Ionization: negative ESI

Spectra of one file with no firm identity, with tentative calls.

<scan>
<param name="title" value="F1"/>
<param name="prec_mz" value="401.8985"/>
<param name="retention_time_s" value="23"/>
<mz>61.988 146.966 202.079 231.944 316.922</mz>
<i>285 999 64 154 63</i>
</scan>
Probably not a sample metabolite as such: salt cluster ion, N5O15Na4-. (p = 0.97)

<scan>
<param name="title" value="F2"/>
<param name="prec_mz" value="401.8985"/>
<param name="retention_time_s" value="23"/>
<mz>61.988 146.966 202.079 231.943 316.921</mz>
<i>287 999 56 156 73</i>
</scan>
Probably not a sample metabolite as such: salt cluster ion, N5O15Na4-. (p = 0.97)

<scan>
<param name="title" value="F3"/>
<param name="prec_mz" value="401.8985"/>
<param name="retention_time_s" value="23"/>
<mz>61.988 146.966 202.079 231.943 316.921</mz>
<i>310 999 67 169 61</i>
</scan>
Probably not a sample metabolite as such: salt cluster ion, N5O15Na4-. (p = 0.97)

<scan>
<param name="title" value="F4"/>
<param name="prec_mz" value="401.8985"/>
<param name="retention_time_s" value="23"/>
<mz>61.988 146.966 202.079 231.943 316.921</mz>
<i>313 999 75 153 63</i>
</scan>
Probably not a sample metabolite as such: salt cluster ion, N5O15Na4-. (p = 0.97)

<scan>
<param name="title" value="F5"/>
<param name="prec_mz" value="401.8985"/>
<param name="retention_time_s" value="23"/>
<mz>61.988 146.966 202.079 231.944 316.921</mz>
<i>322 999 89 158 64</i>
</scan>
Probably not a sample metabolite as such: salt cluster ion, N5O15Na4-. (p = 0.97)

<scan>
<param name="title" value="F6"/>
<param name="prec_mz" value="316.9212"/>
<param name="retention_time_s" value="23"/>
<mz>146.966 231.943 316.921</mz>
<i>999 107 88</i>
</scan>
Reads as inorganic or metal-containing ion. (p = 0.80)

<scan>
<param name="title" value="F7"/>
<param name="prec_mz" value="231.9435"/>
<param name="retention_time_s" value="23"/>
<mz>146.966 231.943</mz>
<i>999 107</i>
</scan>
Probably not a sample metabolite as such: salt cluster ion, N3O9Na2-. A better scan would help confirm this. (p = 0.95)

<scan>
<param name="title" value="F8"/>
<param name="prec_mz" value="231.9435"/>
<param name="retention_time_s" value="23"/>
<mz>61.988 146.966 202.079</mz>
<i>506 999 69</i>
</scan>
Probably not a sample metabolite as such: salt cluster ion, N3O9Na2-. (p = 0.97)
